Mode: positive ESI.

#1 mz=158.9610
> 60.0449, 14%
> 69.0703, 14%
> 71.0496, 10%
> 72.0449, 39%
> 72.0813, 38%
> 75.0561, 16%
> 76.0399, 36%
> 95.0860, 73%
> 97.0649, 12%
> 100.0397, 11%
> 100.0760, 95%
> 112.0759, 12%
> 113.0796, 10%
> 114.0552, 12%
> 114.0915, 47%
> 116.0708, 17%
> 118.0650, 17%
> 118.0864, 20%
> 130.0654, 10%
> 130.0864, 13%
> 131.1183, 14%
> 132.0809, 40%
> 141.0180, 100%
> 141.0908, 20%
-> No annotation. It comes off at 705 s.

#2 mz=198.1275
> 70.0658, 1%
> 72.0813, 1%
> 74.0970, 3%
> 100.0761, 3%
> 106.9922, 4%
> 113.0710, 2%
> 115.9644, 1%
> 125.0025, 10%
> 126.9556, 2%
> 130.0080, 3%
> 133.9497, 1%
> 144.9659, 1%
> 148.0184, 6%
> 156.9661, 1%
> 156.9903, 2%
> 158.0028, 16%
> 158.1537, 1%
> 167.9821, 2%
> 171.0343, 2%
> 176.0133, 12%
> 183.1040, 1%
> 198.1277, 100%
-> Composition C14H16N+; not identified further. Another ion of the same compound would help confirm this. It comes off at 707 s.

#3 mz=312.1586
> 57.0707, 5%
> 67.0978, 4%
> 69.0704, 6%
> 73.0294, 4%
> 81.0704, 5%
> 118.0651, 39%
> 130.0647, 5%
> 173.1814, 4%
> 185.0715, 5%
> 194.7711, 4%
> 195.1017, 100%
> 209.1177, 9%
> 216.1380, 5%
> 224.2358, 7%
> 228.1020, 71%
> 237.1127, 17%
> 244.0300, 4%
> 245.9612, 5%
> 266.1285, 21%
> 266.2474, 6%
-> Tentative formulas, best first: C19H22NO3+, score 0.58. Assuming C19H22NO3+: main product ions: 228.1020 C14H14NO2+, 216.1380 C14H18NO+, 209.1177 C12H17O3+, 195.1017 C11H15O3+, 130.0647 C9H8N+, 118.0651 C8H8N+, 81.0704 C6H9+, 69.0704 C5H9+, 57.0707 C4H9+. It comes off at 716 s.

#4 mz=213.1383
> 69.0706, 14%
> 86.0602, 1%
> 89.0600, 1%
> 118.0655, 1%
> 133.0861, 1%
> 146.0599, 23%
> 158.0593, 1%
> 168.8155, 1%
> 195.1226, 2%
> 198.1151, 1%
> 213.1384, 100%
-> Likely formula C14H16N2 ([M+H]+, ion C14H17N2+). It comes off at 716 s.

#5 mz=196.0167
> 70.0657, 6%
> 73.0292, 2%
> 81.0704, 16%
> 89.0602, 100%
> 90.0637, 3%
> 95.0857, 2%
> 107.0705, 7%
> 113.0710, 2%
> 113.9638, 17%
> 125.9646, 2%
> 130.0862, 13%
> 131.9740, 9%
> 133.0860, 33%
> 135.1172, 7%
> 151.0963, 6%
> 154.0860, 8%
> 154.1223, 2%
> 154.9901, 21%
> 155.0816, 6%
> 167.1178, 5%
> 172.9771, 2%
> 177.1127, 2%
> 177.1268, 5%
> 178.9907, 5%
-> No confident match or formula. It comes off at 716 s.

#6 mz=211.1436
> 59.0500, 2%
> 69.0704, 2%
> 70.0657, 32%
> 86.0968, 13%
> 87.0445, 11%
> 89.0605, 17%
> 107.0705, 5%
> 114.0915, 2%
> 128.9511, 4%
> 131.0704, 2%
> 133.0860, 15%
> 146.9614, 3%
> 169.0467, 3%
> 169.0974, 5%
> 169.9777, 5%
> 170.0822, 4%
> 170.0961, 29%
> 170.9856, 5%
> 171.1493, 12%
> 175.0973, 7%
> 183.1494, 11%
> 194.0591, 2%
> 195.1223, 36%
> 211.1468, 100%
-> Composition C11H19N2O2+; not identified further. It comes off at 717 s.

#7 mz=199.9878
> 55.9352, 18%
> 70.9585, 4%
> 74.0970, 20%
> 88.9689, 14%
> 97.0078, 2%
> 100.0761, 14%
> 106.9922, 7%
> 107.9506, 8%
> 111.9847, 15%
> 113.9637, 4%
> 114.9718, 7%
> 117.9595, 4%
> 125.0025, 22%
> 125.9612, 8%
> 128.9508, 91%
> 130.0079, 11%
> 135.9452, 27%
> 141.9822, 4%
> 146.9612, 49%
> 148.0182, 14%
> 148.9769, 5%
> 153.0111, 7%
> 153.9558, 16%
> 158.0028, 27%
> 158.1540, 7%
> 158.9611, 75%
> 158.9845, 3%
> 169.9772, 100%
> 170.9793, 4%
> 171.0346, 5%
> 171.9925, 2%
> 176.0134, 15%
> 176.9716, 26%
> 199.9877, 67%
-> Reads as iron adduct ion (FeC5H8N2O3+). (p = 0.93). It comes off at 743 s.

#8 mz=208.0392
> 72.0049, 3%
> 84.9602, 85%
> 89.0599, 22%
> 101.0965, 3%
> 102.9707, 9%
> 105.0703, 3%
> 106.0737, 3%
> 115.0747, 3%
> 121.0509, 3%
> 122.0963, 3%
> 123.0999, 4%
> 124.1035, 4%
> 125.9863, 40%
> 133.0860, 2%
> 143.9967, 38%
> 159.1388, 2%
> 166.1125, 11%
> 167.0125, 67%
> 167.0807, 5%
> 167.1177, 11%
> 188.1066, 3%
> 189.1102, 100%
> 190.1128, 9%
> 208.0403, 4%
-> Reads as calcium adduct ion (CaC7H10N3O2+). (p = 0.59). It comes off at 749 s.

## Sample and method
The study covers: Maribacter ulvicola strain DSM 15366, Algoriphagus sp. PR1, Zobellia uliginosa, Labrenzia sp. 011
This injection: medium: marine broth; extract: SPE with methanol steps (20, 50, 100%)
Study: SPE extracts of four marine bacteria cultured in marine broth
Keywords: Marine bacteria
